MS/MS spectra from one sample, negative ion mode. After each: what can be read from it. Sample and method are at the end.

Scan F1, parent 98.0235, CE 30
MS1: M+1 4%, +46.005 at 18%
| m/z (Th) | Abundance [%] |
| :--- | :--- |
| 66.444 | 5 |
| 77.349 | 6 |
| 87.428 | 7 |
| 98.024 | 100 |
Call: Ion formula probably C4H4NO2-. Possibly formed in the source. tR 87 s.

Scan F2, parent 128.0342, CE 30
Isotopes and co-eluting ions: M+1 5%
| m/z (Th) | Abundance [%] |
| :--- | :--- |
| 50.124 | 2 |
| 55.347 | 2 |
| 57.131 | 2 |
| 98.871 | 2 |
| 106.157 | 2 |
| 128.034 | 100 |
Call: Ion formula C5H6NO3-; adduct and structure open. This scan alone may not settle the call. tR 88 s.

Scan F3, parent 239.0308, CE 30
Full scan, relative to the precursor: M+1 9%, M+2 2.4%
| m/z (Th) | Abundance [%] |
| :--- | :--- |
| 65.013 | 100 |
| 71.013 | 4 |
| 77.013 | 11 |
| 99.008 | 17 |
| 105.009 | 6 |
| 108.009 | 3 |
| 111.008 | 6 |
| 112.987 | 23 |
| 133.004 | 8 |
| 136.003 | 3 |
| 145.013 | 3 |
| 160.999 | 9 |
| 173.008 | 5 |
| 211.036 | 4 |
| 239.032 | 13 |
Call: Ion C9H7N2O6-, likely [M-H]- of C9H8N2O6; structure open. Confidence 0.70. tR 88 s.
Assigned peaks: 239.032 C9H7N2O6- (precursor); 173.008 C6H5O6-; 112.987 C4HO4-; 111.008 C5H3O3-; 99.008 C4H3O3-; 77.013 C4HN2-; 71.013 C3H3O2-; 65.013 C3HN2-

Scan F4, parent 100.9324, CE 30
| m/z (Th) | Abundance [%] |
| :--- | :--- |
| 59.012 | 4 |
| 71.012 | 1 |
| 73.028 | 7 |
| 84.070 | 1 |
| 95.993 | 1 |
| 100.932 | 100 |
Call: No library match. Formula: undetermined. tR 88 s.

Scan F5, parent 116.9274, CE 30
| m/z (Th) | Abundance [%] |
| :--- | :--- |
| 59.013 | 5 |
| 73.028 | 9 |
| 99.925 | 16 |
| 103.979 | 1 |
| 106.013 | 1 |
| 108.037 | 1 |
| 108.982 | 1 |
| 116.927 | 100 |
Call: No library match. Formula: undetermined. The spectrum may be mixed. tR 89 s.

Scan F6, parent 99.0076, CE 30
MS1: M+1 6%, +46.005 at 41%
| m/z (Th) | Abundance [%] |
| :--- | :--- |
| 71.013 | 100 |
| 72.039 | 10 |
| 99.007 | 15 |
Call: Ion formula C4H3O3-; adduct and structure open. This scan alone may not settle the call. Confidence 0.98. tR 89 s.
Assigned peaks: 99.007 C4H3O3- (precursor); 71.013 C3H3O2-

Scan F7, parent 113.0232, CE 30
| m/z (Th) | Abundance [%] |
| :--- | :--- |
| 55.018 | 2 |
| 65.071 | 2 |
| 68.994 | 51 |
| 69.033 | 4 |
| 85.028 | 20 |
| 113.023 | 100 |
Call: Ion formula C5H5O3-; adduct and structure open. This scan alone may not settle the call. The spectrum may be mixed. tR 90 s.

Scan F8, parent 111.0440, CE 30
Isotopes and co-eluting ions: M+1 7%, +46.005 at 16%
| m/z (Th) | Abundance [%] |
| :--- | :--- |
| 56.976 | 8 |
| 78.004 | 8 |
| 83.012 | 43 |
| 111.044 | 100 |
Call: Ion formula probably C6H7O2-. Confidence 0.52. tR 90 s.
Assigned peaks: 111.044 C6H7O2- (precursor); 83.012 C4H3O2-

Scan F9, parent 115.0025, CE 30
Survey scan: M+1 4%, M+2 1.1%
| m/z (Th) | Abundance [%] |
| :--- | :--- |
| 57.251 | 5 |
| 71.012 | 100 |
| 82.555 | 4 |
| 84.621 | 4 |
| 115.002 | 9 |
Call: Tentatively Fumaric acid, O=C(O)C=CC(=O)O (C4H4O4, [M-H]-). This scan alone may not settle the call. Confidence 0.62. tR 91 s.
Assigned peaks: 115.002 C4H3O4- (precursor); 71.012 C3H3O2-
Ranked candidates for C4H4O4 [M-H]-: Fumaric acid, O=C(O)C=CC(=O)O: 62%; not listed: 38%

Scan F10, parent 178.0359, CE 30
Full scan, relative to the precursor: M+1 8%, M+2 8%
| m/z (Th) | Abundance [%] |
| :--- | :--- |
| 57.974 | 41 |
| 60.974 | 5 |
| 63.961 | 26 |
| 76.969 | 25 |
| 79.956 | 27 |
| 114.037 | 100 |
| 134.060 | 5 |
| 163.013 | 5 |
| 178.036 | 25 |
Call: Likely inorganic or metal-containing ion. Confidence 0.80. tR 91 s.

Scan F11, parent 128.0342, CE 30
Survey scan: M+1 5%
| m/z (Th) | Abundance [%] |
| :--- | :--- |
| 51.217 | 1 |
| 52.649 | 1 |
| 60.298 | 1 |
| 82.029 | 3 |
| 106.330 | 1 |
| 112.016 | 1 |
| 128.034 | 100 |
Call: Ion formula C5H6NO3-; adduct and structure open. This scan alone may not settle the call. tR 91 s.

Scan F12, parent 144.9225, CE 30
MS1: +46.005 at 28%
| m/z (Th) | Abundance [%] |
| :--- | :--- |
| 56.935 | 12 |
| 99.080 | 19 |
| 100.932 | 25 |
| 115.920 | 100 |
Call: Likely inorganic or metal-containing ion. Confidence 0.80. tR 92 s.

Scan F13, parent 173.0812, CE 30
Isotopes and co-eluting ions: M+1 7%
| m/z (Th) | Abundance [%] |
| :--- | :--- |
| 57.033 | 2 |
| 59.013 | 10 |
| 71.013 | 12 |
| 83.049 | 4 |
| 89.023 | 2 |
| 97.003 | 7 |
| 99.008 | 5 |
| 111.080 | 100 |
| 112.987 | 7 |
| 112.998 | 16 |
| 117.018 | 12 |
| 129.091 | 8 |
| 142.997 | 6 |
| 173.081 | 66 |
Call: Ion C8H13O4-, likely [M-H]- of C8H14O4; structure open. Confidence 0.90. tR 92 s.
Assigned peaks: 173.081 C8H13O4- (precursor); 129.091 C7H13O2-; 117.018 C4H5O4-; 111.080 C7H11O-; 99.008 C4H3O3-; 83.049 C5H7O-; 71.013 C3H3O2-; 59.013 C2H3O2-
Ranked candidates for C8H14O4 [M-H]-: Suberic acid, O=C(O)CCCCCCC(=O)O: 22%; 2,4-dimethyladipic acid, CC(CC(=O)O)CC(C)C(=O)O: 7%; not listed: 71%

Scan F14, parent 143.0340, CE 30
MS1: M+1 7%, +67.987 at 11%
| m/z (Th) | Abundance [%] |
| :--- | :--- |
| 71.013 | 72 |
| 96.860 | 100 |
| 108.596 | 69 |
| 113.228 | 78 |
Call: Ion formula probably C6H7O4-. Another ion of the same compound would help confirm this. Much of the strong signal is not assigned to this ion. tR 94 s.

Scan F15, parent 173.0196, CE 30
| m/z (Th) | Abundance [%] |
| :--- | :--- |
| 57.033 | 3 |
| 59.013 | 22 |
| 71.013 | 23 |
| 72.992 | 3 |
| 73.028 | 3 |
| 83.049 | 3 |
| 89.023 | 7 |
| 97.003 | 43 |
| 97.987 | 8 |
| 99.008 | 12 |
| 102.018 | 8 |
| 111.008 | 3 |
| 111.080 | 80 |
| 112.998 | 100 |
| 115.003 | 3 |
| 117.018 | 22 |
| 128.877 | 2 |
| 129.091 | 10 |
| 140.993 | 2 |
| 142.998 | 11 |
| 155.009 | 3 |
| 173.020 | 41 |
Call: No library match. Formula: undetermined. Losses from the precursor: C2H4O2 to 112.998. Fragments with one fitting formula: 102.018 C3H4NO3-, 89.023 C3H5O3-, 71.013 C3H3O2-, 59.013 C2H3O2-. The spectrum may be mixed. tR 94 s.

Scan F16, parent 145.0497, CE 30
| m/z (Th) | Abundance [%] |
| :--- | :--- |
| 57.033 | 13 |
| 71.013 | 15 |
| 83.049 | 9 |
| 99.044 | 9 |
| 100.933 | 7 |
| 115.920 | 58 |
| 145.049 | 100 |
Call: Ion formula probably C6H9O4-. This scan alone may not settle the call. The spectrum may be mixed. tR 94 s.

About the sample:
Organism: Arabidopsis thaliana
Acquired on: Thermo Q Exactive HF hybrid Orbitrap
Preparation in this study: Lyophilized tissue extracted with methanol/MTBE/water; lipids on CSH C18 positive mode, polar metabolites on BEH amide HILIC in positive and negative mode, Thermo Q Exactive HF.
Material: plant tissue
Method: HILIC amide, negative mode
Data set: Arabidopsis Nit1 knockout metabolomics
